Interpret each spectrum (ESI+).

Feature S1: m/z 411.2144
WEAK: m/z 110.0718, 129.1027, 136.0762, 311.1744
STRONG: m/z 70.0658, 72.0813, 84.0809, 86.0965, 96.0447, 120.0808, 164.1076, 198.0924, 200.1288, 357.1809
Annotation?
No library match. No confident formula. Small ions: 164.1076 C10H14NO+, 136.0762 C8H10NO+, 129.1027 C6H13N2O+, 120.0808 C8H10N+, 96.0447 C5H6NO+, 86.0965 C5H12N+, 84.0809 C5H10N+, 72.0813 C4H10N+, 70.0658 C4H8N+. It comes off at 2.6 min.

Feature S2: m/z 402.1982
WEAK: m/z 84.0446 [C4H6NO+], 116.0701 [C5H10NO2+], 314.2320
STRONG: m/z 70.0652 [C4H8N+], 72.0808 [C4H10N+], 84.0808 [C5H10N+], 86.0964 [C5H12N+], 110.0712 [C5H8N3+], 120.0806 [C8H10N+], 188.0681 [C9H11NNaO2+], 211.1052 [C8H16N2NaO3+], 255.1310 [C10H20N2NaO4+], 358.1736 [C17H25N3NaO4+ loss of C2H4O], 402.2011 [C19H29N3NaO5+ (precursor)]
Which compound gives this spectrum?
[M+Na]+ of C19H29N3O5; a weak lead is Ile-Thr-Phe, CCC(C)C(N)C(=O)NC(C(=O)NC(Cc1ccccc1)C(=O)O)C(C)O or something close to it. A better scan would help confirm this. Confidence 0.51. It comes off at 2.9 min.

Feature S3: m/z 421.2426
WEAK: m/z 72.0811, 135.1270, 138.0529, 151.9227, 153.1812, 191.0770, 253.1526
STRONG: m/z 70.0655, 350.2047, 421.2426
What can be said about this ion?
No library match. No confident formula. Small ions: 72.0811 C4H10N+, 70.0655 C4H8N+. It comes off at 1.6 min.

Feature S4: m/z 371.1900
WEAK: m/z 72.0809 [C4H10N+], 110.0714 [C5H8N3+], 132.1021 [C6H14NO2+], 204.2459, 275.1006, 353.1854
STRONG: m/z 70.0655 [C4H8N+], 83.0606 [C4H7N2+], 84.0445 [C4H6NO+], 84.0809 [C5H10N+], 86.0964 [C5H12N+], 212.1025 [C9H14N3O3+], 240.0980 [C10H14N3O4+], 371.1911 [C16H27N4O6+ (precursor)]
What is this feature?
Ion formula probably C16H27N4O6+. Confidence 0.68. It comes off at 0.9 min.
Ranked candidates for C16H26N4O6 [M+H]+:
CCC(C)C(NC(=O)C(CCC(N)=O)NC(=O)C1CCC(=O)N1)C(=O)O (in silico), p=0.06
CC(C)CC(NC(=O)C(CCC(N)=O)NC(=O)C1CCC(=O)N1)C(=O)O (in silico), p=0.05
none of these, p=0.89

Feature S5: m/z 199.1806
WEAK: m/z 58.0655 [C3H8N+], 84.0808 [C5H10N+], 125.0042, 154.0869, 176.9810
STRONG: m/z 72.0810 [C4H10N+], 74.0966 [C4H12N+], 86.0964 [C5H12N+], 100.0756 [C5H10NO+ loss of C6H13N], 199.1806 [C11H23N2O+ (precursor)]
What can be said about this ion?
Ion formula probably C11H23N2O+. A better scan would help confirm this. Confidence 0.83. It comes off at 1.0 min.

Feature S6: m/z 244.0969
WEAK: m/z 72.0813, 84.0446 [C4H6NO+], 120.0800 [C8H10N+], 130.0499 [C5H8NO3+], 130.0861, 184.1340
STRONG: m/z 70.0654 [C4H8N+], 84.0811, 86.0964, 96.0443 [C5H6NO+], 103.0541 [C8H7+], 107.0491 [C7H7O+], 131.0490 [C9H7O+], 244.0971 [C14H14NO3+ (precursor)]
What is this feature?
Ion formula probably C14H14NO3+. A better scan would help confirm this. Confidence 0.83. It comes off at 2.2 min.
Ranked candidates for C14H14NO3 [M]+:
2-(3-hydroxypyridin-1-ium-1-yl)-3-phenylpropanoate, O=C(O)C(Cc1ccccc1)[n+]1cccc(O)c1, p=0.30
none of these, p=0.70

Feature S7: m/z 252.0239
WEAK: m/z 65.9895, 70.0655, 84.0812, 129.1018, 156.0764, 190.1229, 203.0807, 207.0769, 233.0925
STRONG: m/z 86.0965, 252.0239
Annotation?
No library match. No confident formula. It comes off at 1.7 min.

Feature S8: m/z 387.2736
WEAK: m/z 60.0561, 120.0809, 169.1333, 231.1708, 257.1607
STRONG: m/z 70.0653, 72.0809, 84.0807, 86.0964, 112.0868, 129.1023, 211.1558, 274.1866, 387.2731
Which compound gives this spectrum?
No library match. Candidate ion formulas, none certain: C22H35N4O2+, score 0.39. Small ions: 169.1333 C9H17N2O+, 129.1023 C6H13N2O+, 120.0809 C8H10N+, 112.0868 C5H10N3+, 86.0964 C5H12N+, 84.0807 C5H10N+, 72.0809 C4H10N+, 70.0653 C4H8N+. It comes off at 2.6 min.

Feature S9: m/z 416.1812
WEAK: m/z 60.0448 [C2H6NO+], 70.0654 [C4H8N+], 86.0964 [C5H12N+], 87.0552 [C3H7N2O+], 160.0757 [C10H10NO+], 166.0861 [C9H12NO2+], 224.1113, 251.1026 [C12H15N2O4+]
STRONG: m/z 120.0807 [C8H10N+], 136.0755 [C8H10NO+], 178.0861 [C10H12NO2+], 223.1076 [C11H15N2O3+], 223.1420, 255.0647 [C15H11O4+]
Which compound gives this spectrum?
[M+H]+ of C21H25N3O6; a weak lead is Ser-Tyr-Phe, NC(CO)C(=O)NC(Cc1ccc(O)cc1)C(=O)NC(Cc1ccccc1)C(=O)O or something close to it. Confidence 0.68. It comes off at 2.7 min.
Ranked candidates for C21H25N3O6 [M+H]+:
Ser-Tyr-Phe, NC(CO)C(=O)NC(Cc1ccc(O)cc1)C(=O)NC(Cc1ccccc1)C(=O)O, p=0.68
none of these, p=0.32

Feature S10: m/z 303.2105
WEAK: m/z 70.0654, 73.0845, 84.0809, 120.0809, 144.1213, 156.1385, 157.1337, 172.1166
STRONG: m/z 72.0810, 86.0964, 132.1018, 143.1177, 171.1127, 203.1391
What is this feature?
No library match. No confident formula. Small ions: 171.1127 C8H15N2O2+, 157.1337 C8H17N2O+, 156.1385 C9H18NO+, 143.1177 C7H15N2O+, 132.1018 C6H14NO2+, 86.0964 C5H12N+, 84.0809 C5H10N+, 72.0810 C4H10N+, 70.0654 C4H8N+. It comes off at 2.2 min.

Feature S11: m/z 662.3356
WEAK: m/z 87.0552 [C3H7N2O+], 189.0871 [C7H13N2O4+], 216.0980, 229.1187, 330.1667, 331.1256
STRONG: m/z 86.0965 [C5H12N+], 133.0607 [C4H9N2O3+], 173.1284 [C8H17N2O2+], 201.1232 [C9H17N2O3+], 217.0823, 234.1100 [C9H12N7O+]
Identity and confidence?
Ion C27H48N7O12+, likely [M+H]+ of C27H47N7O12; structure open. Confidence 0.85. It comes off at 2.3 min.

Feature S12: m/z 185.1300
WEAK: m/z 69.0702 [C5H9+], 84.9599, 116.9662, 156.1151
STRONG: m/z 85.0396 [C3H5N2O+], 86.0965 [C5H12N+ loss of C4H5NO2], 157.1335 [C8H17N2O+ loss of CO]
Which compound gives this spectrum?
Ion formula probably C9H17N2O2+. Confidence 0.74. It comes off at 2.0 min.

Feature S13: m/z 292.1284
WEAK: m/z 69.9611, 70.0654 [C4H8N+], 84.0810 [C5H10N+], 130.0657 [C9H8N+], 146.0598 [C9H8NO+], 147.0451, 231.9388, 282.0270, 292.1283 [C14H18N3O4+ (precursor)]
STRONG: m/z 60.0450 [C2H6NO+], 188.0703 [C11H10NO2+], 205.0973 [C11H13N2O2+ loss of C3H5NO2]
What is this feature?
Likely NC(CO)C(=O)NC(Cc1c[nH]c2ccccc12)C(=O)O or a close isomer (C14H17N3O4, [M+H]+). Class: Carboxylic acids and derivatives. Confidence 0.72. It comes off at 1.4 min.
Ranked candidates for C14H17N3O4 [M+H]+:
NC(CO)C(=O)NC(Cc1c[nH]c2ccccc12)C(=O)O, p=0.72
none of these, p=0.28

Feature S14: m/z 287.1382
STRONG: m/z 58.0656 [C3H8N+], 70.0654 [C4H8N+], 72.0810 [C4H10N+], 84.0808 [C5H10N+], 86.0964 [C5H12N+], 116.0706 [C5H10NO2+], 132.1018 [C6H14NO2+], 144.0808 [C10H10N+], 170.0602 [C11H8NO+], 175.1191, 197.1282, 221.9845, 243.1335, 287.1386 [C16H19N2O3+ (precursor)]
Annotation?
Ion formula probably C16H19N2O3+. Confidence 0.55. It comes off at 2.4 min.

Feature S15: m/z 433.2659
WEAK: m/z 110.0714 [C5H8N3+], 173.1285 [C8H17N2O2+]
STRONG: m/z 70.0655 [C4H8N+], 72.0811 [C4H10N+], 74.0603 [C3H8NO+], 84.0809 [C5H10N+], 86.0965 [C5H12N+], 129.1023 [C6H13N2O+], 132.1020 [C6H14NO2+], 143.0819 [C6H11N2O2+], 159.1129 [C7H15N2O2+], 215.1387 [C10H19N2O3+], 233.1489 [C10H21N2O4+], 284.1605 [C13H22N3O4+]
Which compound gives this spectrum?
Ion C19H37N4O7+, likely [M+H]+ of C19H36N4O7; structure open. Confidence 0.79. It comes off at 2.4 min.

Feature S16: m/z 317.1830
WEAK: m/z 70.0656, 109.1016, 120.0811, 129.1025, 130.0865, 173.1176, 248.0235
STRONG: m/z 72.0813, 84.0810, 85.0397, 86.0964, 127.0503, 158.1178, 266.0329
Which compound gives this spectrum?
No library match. No confident formula. Small ions: 173.1176 C9H17O3+, 158.1178 C8H16NO2+, 130.0865 C6H12NO2+, 129.1025 C6H13N2O+, 127.0503 C5H7N2O2+, 120.0811 C8H10N+, 109.1016 C8H13+, 86.0964 C5H12N+, 85.0397 C3H5N2O+, 84.0810 C5H10N+, 72.0813 C4H10N+, 70.0656 C4H8N+. It comes off at 2.3 min.

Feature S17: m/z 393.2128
WEAK: m/z 70.0654 [C4H8N+], 84.0809 [C5H10N+], 87.0553 [C3H7N2O+], 136.0757 [C8H10NO+], 172.0752 [C11H10NO+], 262.1178 [C13H16N3O3+], 264.1945, 359.1592
STRONG: m/z 86.0965 [C5H12N+], 120.0807 [C8H10N+], 130.0651 [C9H8N+], 175.0865 [C10H11N2O+], 217.0970 [C12H13N2O2+], 234.1234 [C12H16N3O2+]
Identity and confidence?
[M+H]+ of C19H28N4O5; a weak lead is Asn-Phe-Leu, CC(C)CC(NC(=O)C(Cc1ccccc1)NC(=O)C(N)CC(N)=O)C(=O)O or something close to it. Class: Polypeptides. Confidence 0.53. It comes off at 3.0 min.
Ranked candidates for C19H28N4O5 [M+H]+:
Asn-Phe-Leu, CC(C)CC(NC(=O)C(Cc1ccccc1)NC(=O)C(N)CC(N)=O)C(=O)O, p=0.32
Asn-Phe-Ile, CCC(C)C(NC(=O)C(Cc1ccccc1)NC(=O)C(N)CC(N)=O)C(=O)O, p=0.09
none of these, p=0.59

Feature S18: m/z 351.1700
WEAK: m/z 72.0811 [C4H10N+], 75.9676, 83.0608 [C4H7N2+], 84.0444 [C4H6NO+], 86.0964 [C5H12N+], 140.0816, 168.0768, 169.0605 [C7H9N2O3+], 323.0023
STRONG: m/z 84.0811 [C5H10N+], 120.0808 [C8H10N+], 142.1230 [C8H16NO+], 166.0866 [C9H12NO2+], 333.1553
Best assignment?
Ion C21H23N2O3+, likely [M+H]+ of C21H22N2O3; structure open. Confidence 0.82. It comes off at 1.2 min.

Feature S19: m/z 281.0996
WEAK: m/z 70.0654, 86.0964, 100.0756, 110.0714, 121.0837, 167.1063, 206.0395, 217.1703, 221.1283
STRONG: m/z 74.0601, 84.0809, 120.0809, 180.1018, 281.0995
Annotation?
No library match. No confident formula. Small ions: 120.0809 C8H10N+, 100.0756 C5H10NO+, 86.0964 C5H12N+, 84.0809 C5H10N+, 74.0601 C3H8NO+, 70.0654 C4H8N+. It comes off at 2.5 min.

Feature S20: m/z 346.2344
WEAK: m/z 70.0654 [C4H8N+], 74.0602 [C3H8NO+], 84.0808 [C5H10N+], 101.0709 [C4H9N2O+], 140.0703 [C7H10NO2+], 142.1228 [C8H16NO+], 143.1176 [C7H15N2O+], 172.0396 [C10H6NO2+], 205.0684, 233.1488 [C10H21N2O4+]
STRONG: m/z 86.0964 [C5H12N+], 187.1438 [C9H19N2O2+], 204.0654, 215.1389 [C10H19N2O3+]
Best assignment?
[M+H]+ of C16H31N3O5; a weak lead is Thr-Leu-Ile, CCC(C)C(NC(=O)C(CC(C)C)NC(=O)C(N)C(C)O)C(=O)O or something close to it. Class: Polypeptides. Confidence 0.52. It comes off at 2.7 min.
Ranked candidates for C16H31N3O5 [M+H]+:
Thr-Ile-Ile, CCC(C)C(NC(=O)C(NC(=O)C(N)C(C)O)C(C)CC)C(=O)O, p=0.18
Thr-Leu-Ile, CCC(C)C(NC(=O)C(CC(C)C)NC(=O)C(N)C(C)O)C(=O)O, p=0.05
Thr-Ile-Leu, CCC(C)C(NC(=O)C(N)C(C)O)C(=O)NC(CC(C)C)C(=O)O, p=0.04
none of these, p=0.73

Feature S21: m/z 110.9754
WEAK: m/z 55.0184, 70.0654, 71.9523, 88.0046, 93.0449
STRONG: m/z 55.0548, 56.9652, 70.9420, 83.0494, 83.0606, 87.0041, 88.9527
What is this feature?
Likely inorganic or metal-containing ion. Confidence 0.80. It comes off at 2.0 min.

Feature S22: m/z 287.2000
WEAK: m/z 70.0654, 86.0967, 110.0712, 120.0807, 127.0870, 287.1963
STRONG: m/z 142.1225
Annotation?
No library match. No confident formula. Small ions: 86.0967 C5H12N+, 70.0654 C4H8N+. It comes off at 1.3 min.

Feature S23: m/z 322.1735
WEAK: m/z 55.9860, 60.0560, 69.0846, 72.0810 [C4H10N+], 84.0808 [C5H10N+], 86.0965 [C5H12N+], 95.8671, 116.0357
STRONG: m/z 70.0654 [C4H8N+], 138.0526 [C5H9NNaO2+], 225.1209 [C9H18N2NaO3+ loss of C5H7NO], 322.1736 [C14H25N3NaO4+ (precursor)]
What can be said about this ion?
Ion C14H25N3NaO4+, likely [M+Na]+ of C14H25N3O4; structure open. Confidence 0.89. It comes off at 1.9 min.
Ranked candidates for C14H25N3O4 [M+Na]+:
Leu-Ala-Pro, CC(C)CC(N)C(=O)NC(C)C(=O)N1CCCC1C(=O)O, p=0.15
Ile-Ala-Pro, CCC(C)C(N)C(=O)NC(C)C(=O)N1CCCC1C(=O)O, p=0.15
none of these, p=0.70

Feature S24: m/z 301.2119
WEAK: m/z 142.0863 [C7H12NO2+], 159.0919 [C10H11N2+], 188.0696
STRONG: m/z 70.0654 [C4H8N+], 72.0811 [C4H10N+], 84.0809 [C5H10N+], 86.0964 [C5H12N+], 128.0709 [C6H10NO2+], 142.1226 [C8H16NO+], 195.0912, 265.0984, 283.1095, 283.2130, 301.2109 [C15H29N2O4+ (precursor)]
Best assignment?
Ion formula probably C15H29N2O4+. Class: Carboxylic acids and derivatives. Confidence 0.55. It comes off at 2.5 min.

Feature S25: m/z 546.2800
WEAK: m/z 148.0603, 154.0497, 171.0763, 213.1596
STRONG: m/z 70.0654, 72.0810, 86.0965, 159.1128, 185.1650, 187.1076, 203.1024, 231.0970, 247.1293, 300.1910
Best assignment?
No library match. Candidate ion formulas, none certain: C28H40N3O8+, score 0.43. Small ions: 171.0763 C7H11N2O3+, 159.1128 C7H15N2O2+, 154.0497 C7H8NO3+, 86.0965 C5H12N+, 72.0810 C4H10N+, 70.0654 C4H8N+. It comes off at 2.4 min.

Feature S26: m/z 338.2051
WEAK: m/z 264.0180, 282.0288
STRONG: m/z 140.0692, 239.1369 [C10H20N2NaO3+ loss of C5H9NO], 338.2060 [C15H29N3NaO4+ (precursor)]
Which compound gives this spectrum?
Ion formula probably C15H29N3NaO4+. A better scan would help confirm this. Confidence 0.89. It comes off at 1.7 min.
Ranked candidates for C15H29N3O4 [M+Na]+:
CC(C)C(N)C(=O)NC(C(=O)NC(C(=O)O)C(C)C)C(C)C, p=0.06
Ile-Ala-Ile, CCC(C)C(N)C(=O)NC(C)C(=O)NC(C(=O)O)C(C)CC, p=0.04
Ala-Ile-Ile, CCC(C)C(NC(=O)C(NC(=O)C(C)N)C(C)CC)C(=O)O, p=0.04
none of these, p=0.86

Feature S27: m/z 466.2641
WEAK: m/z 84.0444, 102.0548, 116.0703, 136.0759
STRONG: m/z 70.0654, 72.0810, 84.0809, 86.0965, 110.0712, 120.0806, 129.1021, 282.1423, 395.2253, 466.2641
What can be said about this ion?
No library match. No confident formula. Small ions: 136.0759 C8H10NO+, 129.1021 C6H13N2O+, 120.0806 C8H10N+, 116.0703 C5H10NO2+, 110.0712 C5H8N3+, 102.0548 C4H8NO2+, 86.0965 C5H12N+, 84.0809 C5H10N+, 84.0444 C4H6NO+, 72.0810 C4H10N+, 70.0654 C4H8N+. It comes off at 2.6 min.

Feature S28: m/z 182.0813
WEAK: m/z 70.0656 [C4H8N+], 72.9376, 84.0812 [C5H10N+ loss of C4H2O3], 95.0492 [C6H7O+ (piece *c1ccc(O)cc1)], 119.0497 [C8H7O+ loss of CH5NO2], 131.9733, 140.9517, 164.0717, 165.1033
STRONG: m/z 113.9640, 123.0440 [C7H7O2+ loss of C2H5NO], 136.0757 [C8H10NO+ tyrosine immonium], 165.0554 [C9H9O3+ loss of NH3], 182.0813 [C9H12NO3+ (precursor)]
What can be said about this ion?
Likely Tyrosine, NC(Cc1ccc(O)cc1)C(=O)O (C9H11NO3, [M+H]+). Class: Carboxylic acids and derivatives. A better scan would help confirm this. Confidence 0.87. It comes off at 1.0 min.
Ranked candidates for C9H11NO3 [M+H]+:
Tyrosine, NC(Cc1ccc(O)cc1)C(=O)O, p=0.87
none of these, p=0.13

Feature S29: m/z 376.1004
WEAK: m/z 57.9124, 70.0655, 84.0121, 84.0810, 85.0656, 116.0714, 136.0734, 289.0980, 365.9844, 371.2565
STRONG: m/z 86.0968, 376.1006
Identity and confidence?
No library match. No confident formula. Small ions: 86.0968 C5H12N+, 84.0810 C5H10N+, 70.0655 C4H8N+. It comes off at 1.6 min.

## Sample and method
Organism or sample type: Mus musculus
Instrument: Q Exactive
Latitude and longitude as deposited: 42.06 N, 87.67 W
Sleep: sleep deprivation
Extract: methanol-water (1:1)
Method: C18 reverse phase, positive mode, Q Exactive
Strain: C57BL/6N
Time: necropsy
Material: stool
Treatment: MV
Dataset: ONR Primary - Stool
